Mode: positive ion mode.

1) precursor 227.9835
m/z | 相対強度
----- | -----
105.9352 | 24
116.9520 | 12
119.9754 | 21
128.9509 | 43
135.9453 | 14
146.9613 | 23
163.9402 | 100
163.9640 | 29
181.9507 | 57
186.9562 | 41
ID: Reads as inorganic or metal-containing ion. tR 6.2 min.

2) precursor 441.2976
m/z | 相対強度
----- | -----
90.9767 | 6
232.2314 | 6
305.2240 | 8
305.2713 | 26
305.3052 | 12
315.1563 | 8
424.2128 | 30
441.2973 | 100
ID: Tentative composition C26H42NaO4+. A better scan would help confirm this. tR 6.2 min.

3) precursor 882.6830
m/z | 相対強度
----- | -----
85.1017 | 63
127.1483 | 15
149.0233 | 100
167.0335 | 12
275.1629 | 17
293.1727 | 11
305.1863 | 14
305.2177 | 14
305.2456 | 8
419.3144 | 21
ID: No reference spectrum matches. No formula scored well. Small ions: 127.1483 C9H19+, 85.1017 C6H13+. tR 6.4 min.

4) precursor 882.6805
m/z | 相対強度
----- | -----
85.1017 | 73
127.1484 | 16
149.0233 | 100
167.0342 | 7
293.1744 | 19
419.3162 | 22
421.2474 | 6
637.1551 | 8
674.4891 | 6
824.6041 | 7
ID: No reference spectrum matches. No formula scored well. Small ions: 127.1484 C9H19+, 85.1017 C6H13+. tR 6.4 min.

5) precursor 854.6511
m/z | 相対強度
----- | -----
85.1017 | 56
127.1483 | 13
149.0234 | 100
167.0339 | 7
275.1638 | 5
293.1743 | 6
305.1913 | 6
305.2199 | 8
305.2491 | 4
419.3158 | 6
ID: Ion C52H88NO8+, likely [2M+NH4]+ of C26H42O4; structure open. Class: Benzene and substituted derivatives. This ion alone may not settle the call. tR 6.4 min.
Peak formulas, by exact mass: 419.3158 = C26H43O4+ | 305.2491 = C20H33O2+ | 305.1913 = C22H25O+ | 293.1743 = C17H25O4+ | 275.1638 = C17H23O3+ | 167.0339 = C8H7O4+ | 149.0234 = C8H5O3+ | 127.1483 = C9H19+ | 85.1017 = C6H13+

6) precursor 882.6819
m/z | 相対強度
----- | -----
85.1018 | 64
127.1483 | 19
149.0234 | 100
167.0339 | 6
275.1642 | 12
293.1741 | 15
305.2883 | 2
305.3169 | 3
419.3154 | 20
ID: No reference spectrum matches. No formula scored well. Small ions: 127.1483 C9H19+, 85.1018 C6H13+. tR 6.5 min.

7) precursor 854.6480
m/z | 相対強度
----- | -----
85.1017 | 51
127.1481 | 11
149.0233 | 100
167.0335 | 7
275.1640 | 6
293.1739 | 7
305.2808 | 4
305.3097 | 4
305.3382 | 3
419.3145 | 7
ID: Ion C52H88NO8+, likely [2M+NH4]+ of C26H42O4; structure open. This ion alone may not settle the call. tR 6.5 min.
Peak formulas, by exact mass: 419.3145 = C26H43O4+ | 293.1739 = C17H25O4+ | 275.1640 = C17H23O3+ | 167.0335 = C8H7O4+ | 149.0233 = C8H5O3+ | 127.1481 = C9H19+ | 85.1017 = C6H13+

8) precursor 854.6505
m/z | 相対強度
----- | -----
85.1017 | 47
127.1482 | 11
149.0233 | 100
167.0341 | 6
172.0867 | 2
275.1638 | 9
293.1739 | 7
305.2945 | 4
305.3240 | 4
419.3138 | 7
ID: Ion C52H88NO8+, likely [2M+NH4]+ of C26H42O4; structure open. Class: Benzene and substituted derivatives. This ion alone may not settle the call. tR 6.5 min.
Peak formulas, by exact mass: 293.1739 = C17H25O4+ | 275.1638 = C17H23O3+ | 167.0341 = C8H7O4+ | 149.0233 = C8H5O3+ | 127.1482 = C9H19+ | 85.1017 = C6H13+

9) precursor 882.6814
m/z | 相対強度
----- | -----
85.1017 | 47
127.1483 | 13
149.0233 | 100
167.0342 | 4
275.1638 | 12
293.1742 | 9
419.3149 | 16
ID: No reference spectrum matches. No formula scored well. Small ions: 127.1483 C9H19+, 85.1017 C6H13+. tR 6.6 min.

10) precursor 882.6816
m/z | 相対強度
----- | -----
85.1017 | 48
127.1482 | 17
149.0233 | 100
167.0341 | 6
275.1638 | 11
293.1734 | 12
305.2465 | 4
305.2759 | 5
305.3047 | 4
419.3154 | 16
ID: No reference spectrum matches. No formula scored well. Small ions: 127.1482 C9H19+, 85.1017 C6H13+. tR 6.7 min.

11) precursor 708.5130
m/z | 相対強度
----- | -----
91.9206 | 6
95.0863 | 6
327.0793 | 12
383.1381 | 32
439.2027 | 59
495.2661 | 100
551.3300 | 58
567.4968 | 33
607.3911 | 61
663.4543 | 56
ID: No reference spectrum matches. No formula scored well. Losses from the precursor: C2H7N to 663.4543, C2H8NO4P to 567.4968. Small ions: 95.0863 C7H11+. tR 6.8 min.

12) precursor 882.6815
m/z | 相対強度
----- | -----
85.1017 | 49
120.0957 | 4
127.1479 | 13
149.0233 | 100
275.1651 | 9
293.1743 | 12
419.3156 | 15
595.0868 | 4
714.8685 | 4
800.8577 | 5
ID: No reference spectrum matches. No formula scored well. Small ions: 127.1479 C9H19+, 85.1017 C6H13+. tR 6.8 min.

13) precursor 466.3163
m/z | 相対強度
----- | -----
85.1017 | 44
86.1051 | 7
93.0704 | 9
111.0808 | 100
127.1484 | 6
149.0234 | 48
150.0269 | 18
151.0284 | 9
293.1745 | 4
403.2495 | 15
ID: Ion C26H44NO6+, likely [M+NH4]+ of C26H40O6; structure open. tR 6.8 min.
Peak formulas, by exact mass: 403.2495 = C24H35O5+ (loss of C2H9NO) | 293.1745 = C17H25O4+ | 149.0234 = C8H5O3+ | 127.1484 = C9H19+ | 111.0808 = C7H11O+ | 93.0704 = C7H9+ | 85.1017 = C6H13+

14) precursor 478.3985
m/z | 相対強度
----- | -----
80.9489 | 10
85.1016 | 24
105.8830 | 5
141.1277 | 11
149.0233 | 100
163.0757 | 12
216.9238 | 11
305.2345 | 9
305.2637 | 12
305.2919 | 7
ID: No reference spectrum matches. No formula scored well. Small ions: 141.1277 C9H17O+, 85.1016 C6H13+. tR 6.9 min.

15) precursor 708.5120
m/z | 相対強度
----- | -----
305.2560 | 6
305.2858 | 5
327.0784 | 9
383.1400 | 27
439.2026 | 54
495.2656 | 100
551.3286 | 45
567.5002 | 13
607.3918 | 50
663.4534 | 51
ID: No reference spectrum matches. Ranked ion formulas (unconfirmed): C44H71NO4P+, score 0.10. Losses from the precursor: C2H7N to 663.4534. tR 6.9 min.

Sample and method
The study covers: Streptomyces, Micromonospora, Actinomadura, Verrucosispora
Mass spectrometer: Q Exactive
Medium: medium A1
Time: 7 days
Extract: ethyl acetate
Material: bacterial culture crude extract
Strain: PTE-073
Method: Q Exactive, C18, positive mode
Data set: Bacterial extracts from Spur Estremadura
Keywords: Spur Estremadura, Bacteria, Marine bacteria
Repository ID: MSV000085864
